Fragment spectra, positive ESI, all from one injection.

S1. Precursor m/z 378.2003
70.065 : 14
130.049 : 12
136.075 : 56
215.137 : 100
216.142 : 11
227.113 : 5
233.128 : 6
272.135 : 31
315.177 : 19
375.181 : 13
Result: Fragments with one fitting formula: 130.049 C5H8NO3+, 70.065 C4H8N+. Formula: undetermined. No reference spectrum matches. Retention time: 170 s.

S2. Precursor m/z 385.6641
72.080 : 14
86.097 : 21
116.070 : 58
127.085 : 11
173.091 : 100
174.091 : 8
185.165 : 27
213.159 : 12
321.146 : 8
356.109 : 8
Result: Fragments with one fitting formula: 173.091 C7H13N2O3+, 86.097 C5H12N+, 72.080 C4H10N+. Formula: undetermined. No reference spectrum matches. Retention time: 171 s.

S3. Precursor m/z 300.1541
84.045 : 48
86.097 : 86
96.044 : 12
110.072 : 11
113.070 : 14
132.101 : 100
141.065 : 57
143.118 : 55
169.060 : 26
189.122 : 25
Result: C13H22N3O5+; most likely C13H21N3O5 as [M+H]+. No structure assigned. Retention time: 172 s.
Candidates for C13H21N3O5 [M+H]+, with the chance of each: CC(C)CC(NC(=O)CNC(=O)C1CCC(=O)N1)C(=O)O (in silico), p=0.15; something else, p=0.85
Peaks: 84.045: C4H6NO+; 86.097: C5H12N+; 96.044: C5H6NO+; 110.072: C5H8N3+; 113.070: C5H9N2O+; 132.101: C6H14NO2+; 141.065: C6H9N2O2+; 143.118: C7H15N2O+; 169.060: C7H9N2O3+

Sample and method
Source given for the study: food fermentation metagenome
Instrument: maXis
Preparation in this study: Standard ethanol extraction; C18 reversed-phase UHPLC on a Bruker maXis Impact, positive polarity LC-MS/MS.
Material: natural cheese
Food category: Cheese_goat_semi_hard_or_soft
Extract: ethanol
Method: C18 RP-UHPLC, positive, maXis Impact
Data set: GFOP - Food - Plate7 cheese
Keywords: Global FoodOmics Food cheese untargeted
